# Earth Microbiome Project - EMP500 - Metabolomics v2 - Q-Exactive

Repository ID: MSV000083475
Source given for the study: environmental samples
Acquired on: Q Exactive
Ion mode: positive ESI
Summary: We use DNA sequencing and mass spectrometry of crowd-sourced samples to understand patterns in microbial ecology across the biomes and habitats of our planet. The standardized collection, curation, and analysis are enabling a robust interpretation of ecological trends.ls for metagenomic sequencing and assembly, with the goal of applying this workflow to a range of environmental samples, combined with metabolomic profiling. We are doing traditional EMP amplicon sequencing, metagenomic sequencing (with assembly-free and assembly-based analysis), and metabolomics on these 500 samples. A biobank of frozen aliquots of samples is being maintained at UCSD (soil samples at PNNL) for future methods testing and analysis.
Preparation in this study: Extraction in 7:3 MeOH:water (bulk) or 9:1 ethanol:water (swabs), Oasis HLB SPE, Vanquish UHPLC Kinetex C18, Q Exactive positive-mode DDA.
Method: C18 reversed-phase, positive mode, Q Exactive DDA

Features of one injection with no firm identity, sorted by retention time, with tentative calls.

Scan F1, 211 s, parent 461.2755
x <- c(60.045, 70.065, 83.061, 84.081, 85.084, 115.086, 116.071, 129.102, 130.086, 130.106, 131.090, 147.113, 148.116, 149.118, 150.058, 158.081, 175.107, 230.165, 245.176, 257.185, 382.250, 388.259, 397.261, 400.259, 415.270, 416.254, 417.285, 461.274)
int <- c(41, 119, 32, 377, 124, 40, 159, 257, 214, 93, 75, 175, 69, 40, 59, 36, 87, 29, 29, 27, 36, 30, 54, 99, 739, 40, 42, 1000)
annotation <- c("C2H6NO+", "C4H8N+", "C4H7N2+", "C5H10N+", NA, "C5H11N2O+", "C5H10NO2+", "C6H13N2O+", "C6H12NO2+", NA, NA, "C6H15N2O2+", NA, NA, NA, "C7H12NO3+", "C7H15N2O3+", NA, NA, NA, NA, "C22H34N3O3+ (C2H3NO2 lost)", "C23H33N4O2+ (CH2O2 + H2O lost)", "C23H34N3O3+ (CH3NO2 lost)", "C23H35N4O3+ (CH2O2 lost)", "C23H34N3O4+ (CH3NO lost)", "C23H37N4O3+ (CO2 lost)", "C24H37N4O5+ precursor")
-> Likely formula C24H36N4O5 ([M+H]+, ion C24H37N4O5+). Confidence 0.77.

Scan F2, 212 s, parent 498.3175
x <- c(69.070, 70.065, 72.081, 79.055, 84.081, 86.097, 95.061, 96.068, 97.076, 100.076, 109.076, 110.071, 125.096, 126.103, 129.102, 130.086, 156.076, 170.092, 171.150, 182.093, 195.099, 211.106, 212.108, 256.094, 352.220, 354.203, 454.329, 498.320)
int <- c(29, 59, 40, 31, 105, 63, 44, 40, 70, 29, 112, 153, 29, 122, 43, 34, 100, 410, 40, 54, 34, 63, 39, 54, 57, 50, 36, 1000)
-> By mass alone: 171.150 C9H19N2O+, 170.092 C7H12N3O2+, 130.086 C6H12NO2+, 129.102 C6H13N2O+, 126.103 C6H12N3+, 125.096 C8H13O+, 110.071 C5H8N3+, 109.076 C6H9N2+, 100.076 C5H10NO+, 97.076 C5H9N2+, 95.061 C5H7N2+, 86.097 C5H12N+, 84.081 C5H10N+, 79.055 C6H7+, 72.081 C4H10N+, 70.065 C4H8N+, 69.070 C5H9+. Often a marker: 110.071 (histidine immonium), 86.097 (leucine or isoleucine immonium), 84.081 (lysine or pipecolate immonium); isomers are possible. Tentative formulas, best first: C25H44N3O7+ (score 0.21, explains 86%).

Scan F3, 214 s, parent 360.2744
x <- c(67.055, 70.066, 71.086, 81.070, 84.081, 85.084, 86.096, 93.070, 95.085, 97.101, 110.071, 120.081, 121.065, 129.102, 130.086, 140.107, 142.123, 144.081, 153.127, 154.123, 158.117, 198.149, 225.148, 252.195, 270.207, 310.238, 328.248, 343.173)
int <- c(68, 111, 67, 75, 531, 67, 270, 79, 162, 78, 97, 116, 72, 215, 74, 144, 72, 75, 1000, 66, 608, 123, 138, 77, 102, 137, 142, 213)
annotation <- c("C5H7+", "C4H8N+", "C5H11+", "C6H9+", "C5H10N+", NA, "C5H12N+", "C7H9+", "C7H11+", "C7H13+", NA, "C8H10N+", "C8H9O+", NA, "C6H12NO2+", "C8H14NO+", "C8H16NO+", "C10H10N+", "C10H17O+", "C9H16NO+", "C8H16NO2+", "C11H20NO2+", NA, NA, "C15H28NO3+ (C4H10O2 lost)", "C18H32NO3+ (CH6O2 lost)", "C18H34NO4+ (CH4O lost)", NA)
-> Tentative composition C19H38NO5+. Confidence 0.84.

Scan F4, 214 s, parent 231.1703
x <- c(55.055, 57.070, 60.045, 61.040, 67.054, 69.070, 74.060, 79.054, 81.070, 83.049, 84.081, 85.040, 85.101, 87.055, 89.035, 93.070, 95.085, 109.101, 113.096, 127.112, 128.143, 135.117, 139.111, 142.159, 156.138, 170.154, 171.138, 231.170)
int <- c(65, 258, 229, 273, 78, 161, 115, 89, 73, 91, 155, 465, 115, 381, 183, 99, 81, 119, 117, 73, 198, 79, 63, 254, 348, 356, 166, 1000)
annotation <- c("C4H7+", "C4H9+", "C2H6NO+", NA, "C5H7+", "C5H9+", "C3H8NO+", "C6H7+", "C6H9+", "C5H7O+", "C5H10N+", "C3H5N2O+", "C6H13+", "C3H7N2O+", "C2H5N2O2+", "C7H9+", "C7H11+", "C8H13+", "C7H13O+", "C8H15O+", "C8H18N+", "C10H15+ (CH8N2O3 lost)", "C9H15O+ (C2H8N2O2 lost)", "C9H20N+ (C2H3NO3 lost)", "C9H18NO+ (C2H5NO2 lost)", "C10H20NO+ (CH3NO2 lost)", "C10H19O2+ (CH4N2O lost)", "C11H23N2O3+ precursor")
-> Likely formula C11H22N2O3 ([M+H]+, ion C11H23N2O3+). Confidence 0.74.

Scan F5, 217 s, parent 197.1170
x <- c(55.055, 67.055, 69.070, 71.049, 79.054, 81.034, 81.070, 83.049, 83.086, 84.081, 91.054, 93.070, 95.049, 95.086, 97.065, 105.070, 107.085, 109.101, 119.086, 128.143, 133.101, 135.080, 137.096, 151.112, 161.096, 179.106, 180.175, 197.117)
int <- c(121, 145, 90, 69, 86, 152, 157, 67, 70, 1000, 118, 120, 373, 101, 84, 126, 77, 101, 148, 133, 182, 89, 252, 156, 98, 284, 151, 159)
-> Neutral losses: H2O to 179.106, CH2O2 to 151.112, C2H4O2 to 137.096. By mass alone: 151.112 C10H15O+, 137.096 C9H13O+, 135.080 C9H11O+, 119.086 C9H11+, 109.101 C8H13+, 107.085 C8H11+, 105.070 C8H9+, 97.065 C6H9O+, 95.086 C7H11+, 95.049 C6H7O+, 93.070 C7H9+, 91.054 C7H7+, 83.086 C6H11+, 83.049 C5H7O+, 81.070 C6H9+, 81.034 C5H5O+, 79.054 C6H7+, 71.049 C4H7O+, 69.070 C5H9+, 67.055 C5H7+, 55.055 C4H7+.

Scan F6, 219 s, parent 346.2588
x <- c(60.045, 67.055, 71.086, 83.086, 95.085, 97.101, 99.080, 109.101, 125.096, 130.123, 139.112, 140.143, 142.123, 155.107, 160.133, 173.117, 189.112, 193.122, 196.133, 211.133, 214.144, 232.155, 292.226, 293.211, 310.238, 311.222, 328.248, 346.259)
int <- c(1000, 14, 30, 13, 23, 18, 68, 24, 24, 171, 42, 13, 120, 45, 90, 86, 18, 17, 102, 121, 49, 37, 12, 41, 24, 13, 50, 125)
annotation <- c("C2H6NO+", NA, NA, NA, NA, NA, "C6H11O+", NA, NA, "C7H16NO+", "C9H15O+", NA, "C8H16NO+", "C9H15O2+", "C8H18NO2+", "C9H17O3+", NA, NA, NA, NA, "C11H20NO3+", NA, NA, "C18H29O3+ (2 H2O + NH3 lost)", NA, NA, "C18H34NO4+ (H2O lost)", "C18H36NO5+ precursor")
-> Likely formula C18H35NO5 ([M+H]+, ion C18H36NO5+). A better scan would help confirm this. Confidence 0.80.

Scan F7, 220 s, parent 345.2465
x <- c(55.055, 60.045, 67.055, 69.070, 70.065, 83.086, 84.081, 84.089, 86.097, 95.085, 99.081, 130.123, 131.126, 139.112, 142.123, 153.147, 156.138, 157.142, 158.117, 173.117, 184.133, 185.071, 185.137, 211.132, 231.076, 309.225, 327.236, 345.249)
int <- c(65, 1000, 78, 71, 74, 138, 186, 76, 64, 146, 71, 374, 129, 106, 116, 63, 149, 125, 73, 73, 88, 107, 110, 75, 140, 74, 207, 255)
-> Tentative composition C18H34NO5+. What was isolated is the M+1 isotope of that ion. Confidence 0.60.

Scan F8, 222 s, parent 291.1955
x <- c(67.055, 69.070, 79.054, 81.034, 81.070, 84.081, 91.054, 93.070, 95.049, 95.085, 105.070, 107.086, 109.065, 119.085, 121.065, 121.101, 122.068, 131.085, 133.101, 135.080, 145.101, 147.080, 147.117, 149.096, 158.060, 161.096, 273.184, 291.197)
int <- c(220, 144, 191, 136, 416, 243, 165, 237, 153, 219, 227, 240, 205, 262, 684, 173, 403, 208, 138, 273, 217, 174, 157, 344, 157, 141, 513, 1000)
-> Neutral losses: H2O to 273.184. By mass alone: 149.096 C10H13O+, 147.117 C11H15+, 145.101 C11H13+, 135.080 C9H11O+, 131.085 C10H11+, 121.065 C8H9O+, 119.085 C9H11+, 109.065 C7H9O+, 107.086 C8H11+, 105.070 C8H9+, 95.085 C7H11+, 95.049 C6H7O+, 93.070 C7H9+, 91.054 C7H7+, 84.081 C5H10N+, 81.070 C6H9+, 81.034 C5H5O+, 79.054 C6H7+, 69.070 C5H9+, 67.055 C5H7+. Often a marker: 91.054 (benzyl or tropylium), 84.081 (lysine or pipecolate immonium); isomers are possible.

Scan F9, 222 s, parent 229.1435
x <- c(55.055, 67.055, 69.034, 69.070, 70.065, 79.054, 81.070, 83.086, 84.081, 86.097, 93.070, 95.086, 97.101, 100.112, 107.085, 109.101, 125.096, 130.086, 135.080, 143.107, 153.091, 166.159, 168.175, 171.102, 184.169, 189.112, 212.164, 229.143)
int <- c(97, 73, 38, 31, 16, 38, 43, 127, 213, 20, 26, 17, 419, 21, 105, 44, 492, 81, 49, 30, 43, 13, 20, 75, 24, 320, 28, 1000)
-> Neutral losses: C5H8O4 to 97.101, C6H10O4 to 83.086. By mass alone: 171.102 C9H15O3+, 153.091 C9H13O2+, 143.107 C8H15O2+, 125.096 C8H13O+, 109.101 C8H13+, 107.085 C8H11+, 97.101 C7H13+, 93.070 C7H9+, 84.081 C5H10N+, 83.086 C6H11+, 81.070 C6H9+, 79.054 C6H7+, 69.070 C5H9+, 69.034 C4H5O+, 67.055 C5H7+, 55.055 C4H7+. Often a marker: 84.081 (lysine or pipecolate immonium); isomers are possible.

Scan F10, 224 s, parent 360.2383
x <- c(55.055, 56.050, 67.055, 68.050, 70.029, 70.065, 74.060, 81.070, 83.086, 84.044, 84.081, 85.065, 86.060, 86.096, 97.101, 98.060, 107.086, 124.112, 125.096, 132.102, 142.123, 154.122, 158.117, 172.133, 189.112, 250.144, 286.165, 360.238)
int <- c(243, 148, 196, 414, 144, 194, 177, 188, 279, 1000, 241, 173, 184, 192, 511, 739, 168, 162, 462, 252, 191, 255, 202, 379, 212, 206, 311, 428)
annotation <- c("C4H7+", "C3H6N+", "C5H7+", "C4H6N+", "C3H4NO+", "C4H8N+", "C3H8NO+", "C6H9+", "C6H11+", "C4H6NO+", "C5H10N+", "C5H9O+", "C4H8NO+", "C5H12N+", "C7H13+", "C5H8NO+", "C8H11+", "C8H14N+", "C8H13O+", "C6H14NO2+", "C8H16NO+", "C9H16NO+", "C8H16NO2+", "C9H18NO2+", "C9H17O4+", NA, "C14H24NO5+ (C4H10O lost)", "C18H34NO6+ precursor")
-> Likely formula C18H33NO6 ([M+H]+, ion C18H34NO6+). Confidence 0.70.

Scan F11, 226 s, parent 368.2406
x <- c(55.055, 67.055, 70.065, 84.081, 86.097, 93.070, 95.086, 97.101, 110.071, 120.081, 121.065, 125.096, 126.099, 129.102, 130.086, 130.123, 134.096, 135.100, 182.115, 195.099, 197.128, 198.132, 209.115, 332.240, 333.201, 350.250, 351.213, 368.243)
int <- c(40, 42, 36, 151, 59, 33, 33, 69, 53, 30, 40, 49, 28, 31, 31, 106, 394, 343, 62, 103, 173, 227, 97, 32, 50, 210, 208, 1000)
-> Neutral losses: NH3 to 351.213. By mass alone: 134.096 C9H12N+, 130.123 C7H16NO+, 130.086 C6H12NO2+, 129.102 C6H13N2O+, 125.096 C8H13O+, 121.065 C8H9O+, 120.081 C8H10N+, 110.071 C5H8N3+, 97.101 C7H13+, 95.086 C7H11+, 93.070 C7H9+, 86.097 C5H12N+, 84.081 C5H10N+, 70.065 C4H8N+, 67.055 C5H7+, 55.055 C4H7+. Often a marker: 84.081 (lysine or pipecolate immonium); isomers are possible.

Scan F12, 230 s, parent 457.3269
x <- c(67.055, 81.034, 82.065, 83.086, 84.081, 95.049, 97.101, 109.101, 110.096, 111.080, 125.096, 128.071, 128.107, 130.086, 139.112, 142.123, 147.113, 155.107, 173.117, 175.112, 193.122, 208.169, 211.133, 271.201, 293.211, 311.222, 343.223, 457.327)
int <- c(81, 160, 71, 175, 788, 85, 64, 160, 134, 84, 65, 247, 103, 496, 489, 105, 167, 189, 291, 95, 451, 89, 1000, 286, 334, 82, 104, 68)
annotation <- c("C5H7+", "C5H5O+", "C5H8N+", "C6H11+", "C5H10N+", "C6H7O+", "C7H13+", "C8H13+", "C7H12N+", "C7H11O+", "C8H13O+", "C6H10NO2+", "C7H14NO+", "C6H12NO2+", "C9H15O+", "C8H16NO+", "C6H15N2O2+", "C9H15O2+", "C9H17O3+", "C12H15O+", "C12H17O2+", "C13H22NO+", "C12H19O3+", "C14H27N2O3+", "C18H29O3+", "C18H31O4+", "C17H31N2O5+", "C24H45N2O6+ precursor")
-> Likely formula C24H44N2O6 ([M+H]+, ion C24H45N2O6+). Confidence 0.71.

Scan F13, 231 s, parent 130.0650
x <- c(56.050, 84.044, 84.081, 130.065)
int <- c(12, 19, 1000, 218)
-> The ion is C9H8N+. A better scan would help confirm this. Some main peaks are unassigned, so the spectrum may be mixed.

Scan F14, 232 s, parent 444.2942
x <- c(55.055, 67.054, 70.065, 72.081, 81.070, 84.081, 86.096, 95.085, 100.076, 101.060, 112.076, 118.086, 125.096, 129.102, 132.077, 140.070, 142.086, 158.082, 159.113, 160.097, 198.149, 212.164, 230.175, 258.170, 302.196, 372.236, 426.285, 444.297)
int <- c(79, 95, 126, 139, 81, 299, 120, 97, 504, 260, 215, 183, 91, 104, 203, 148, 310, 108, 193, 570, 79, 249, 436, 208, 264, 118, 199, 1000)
annotation <- c("C4H7+", "C5H7+", "C4H8N+", "C4H10N+", "C6H9+", "C5H10N+", "C5H12N+", "C7H11+", "C5H10NO+", "C5H9O2+", "C6H10NO+", "C5H12NO2+", "C8H13O+", NA, NA, "C7H10NO2+", "C7H12NO2+", "C7H12NO3+", NA, "C7H14NO3+", "C11H20NO2+", "C12H22NO2+", "C12H24NO3+", "C13H24NO4+", "C15H28NO5+", NA, "C23H40NO6+ (H2O lost)", "C23H42NO7+ precursor")
-> Tentative composition C23H42NO7+. A better scan would help confirm this. Confidence 0.53.

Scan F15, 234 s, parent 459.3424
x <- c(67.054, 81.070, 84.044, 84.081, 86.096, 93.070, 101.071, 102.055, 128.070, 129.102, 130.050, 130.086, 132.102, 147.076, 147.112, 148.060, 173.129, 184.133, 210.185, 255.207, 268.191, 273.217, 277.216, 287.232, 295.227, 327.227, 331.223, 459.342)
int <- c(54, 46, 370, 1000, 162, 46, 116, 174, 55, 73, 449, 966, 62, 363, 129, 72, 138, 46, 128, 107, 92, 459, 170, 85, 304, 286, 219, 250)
annotation <- c("C5H7+", "C6H9+", "C4H6NO+", "C5H10N+", "C5H12N+", "C7H9+", "C4H9N2O+", "C4H8NO2+", "C6H10NO2+", "C6H13N2O+", "C5H8NO3+", "C6H12NO2+", "C6H14NO2+", "C5H11N2O3+", "C6H15N2O2+", "C5H10NO4+", "C8H17N2O2+", "C10H18NO2+", "C13H24NO+", "C14H27N2O2+", "C15H26NO3+", "C14H29N2O3+", NA, "C15H31N2O3+", "C18H31O3+", "C17H31N2O4+", "C16H31N2O5+", "C24H47N2O6+ precursor")
-> Tentative composition C24H47N2O6+. Confidence 0.79.

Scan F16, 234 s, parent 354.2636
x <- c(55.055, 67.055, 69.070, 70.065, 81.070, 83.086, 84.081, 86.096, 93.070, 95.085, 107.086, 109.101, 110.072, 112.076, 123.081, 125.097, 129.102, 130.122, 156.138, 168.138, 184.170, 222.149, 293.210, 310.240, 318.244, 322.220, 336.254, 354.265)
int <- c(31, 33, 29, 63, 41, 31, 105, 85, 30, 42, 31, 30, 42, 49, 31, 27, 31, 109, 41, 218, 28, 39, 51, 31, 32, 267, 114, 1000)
annotation <- c("C4H7+", "C5H7+", "C5H9+", "C4H8N+", "C6H9+", "C6H11+", "C5H10N+", "C5H12N+", "C7H9+", "C7H11+", "C8H11+", "C8H13+", NA, "C6H10NO+", "C8H11O+", "C8H13O+", NA, "C7H16NO+", "C9H18NO+", "C10H18NO+", "C11H22NO+", "C13H20NO2+", "C18H29O3+ (C2H7NO lost)", NA, NA, NA, "C20H34NO3+ (H2O lost)", "C20H36NO4+ precursor")
-> Tentative composition C20H36NO4+. Confidence 0.84.

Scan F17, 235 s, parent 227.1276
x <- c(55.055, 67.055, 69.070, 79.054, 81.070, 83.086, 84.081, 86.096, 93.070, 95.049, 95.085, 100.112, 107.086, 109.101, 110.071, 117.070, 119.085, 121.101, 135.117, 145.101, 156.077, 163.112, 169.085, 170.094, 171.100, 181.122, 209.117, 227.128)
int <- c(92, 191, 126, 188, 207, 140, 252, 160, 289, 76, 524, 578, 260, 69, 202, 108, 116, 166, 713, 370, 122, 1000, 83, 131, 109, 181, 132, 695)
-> Neutral losses: CH2O2 to 181.122, CH2O2 + H2O to 163.112, C5H8O4 to 95.085, C6H10O4 to 81.070. By mass alone: 163.112 C11H15O+, 135.117 C10H15+, 119.085 C9H11+, 110.071 C5H8N3+, 109.101 C8H13+, 107.086 C8H11+, 95.085 C7H11+, 95.049 C6H7O+, 93.070 C7H9+, 86.096 C5H12N+, 84.081 C5H10N+, 83.086 C6H11+, 81.070 C6H9+, 79.054 C6H7+, 69.070 C5H9+, 67.055 C5H7+, 55.055 C4H7+. Often a marker: 110.071 (histidine immonium), 86.096 (leucine or isoleucine immonium), 84.081 (lysine or pipecolate immonium); isomers are possible.

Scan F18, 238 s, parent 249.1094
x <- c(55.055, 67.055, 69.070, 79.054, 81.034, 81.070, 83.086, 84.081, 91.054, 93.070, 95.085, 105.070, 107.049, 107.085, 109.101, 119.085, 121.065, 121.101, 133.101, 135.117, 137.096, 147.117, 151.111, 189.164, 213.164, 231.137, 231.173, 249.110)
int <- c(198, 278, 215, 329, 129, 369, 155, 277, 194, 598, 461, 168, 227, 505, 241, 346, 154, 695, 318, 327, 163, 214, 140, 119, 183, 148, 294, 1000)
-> By mass alone: 151.111 C10H15O+, 147.117 C11H15+, 137.096 C9H13O+, 135.117 C10H15+, 121.065 C8H9O+, 119.085 C9H11+, 109.101 C8H13+, 107.085 C8H11+, 107.049 C7H7O+, 105.070 C8H9+, 95.085 C7H11+, 93.070 C7H9+, 91.054 C7H7+, 84.081 C5H10N+, 83.086 C6H11+, 81.070 C6H9+, 81.034 C5H5O+, 79.054 C6H7+, 69.070 C5H9+, 67.055 C5H7+, 55.055 C4H7+. Often a marker: 91.054 (benzyl or tropylium), 84.081 (lysine or pipecolate immonium); isomers are possible.

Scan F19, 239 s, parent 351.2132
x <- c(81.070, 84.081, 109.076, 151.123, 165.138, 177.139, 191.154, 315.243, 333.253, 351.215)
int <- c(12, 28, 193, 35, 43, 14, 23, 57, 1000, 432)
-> Tentative composition C18H32NaO5+. Another ion of the same compound would help confirm this. Some main peaks are unassigned, so the spectrum may be mixed.
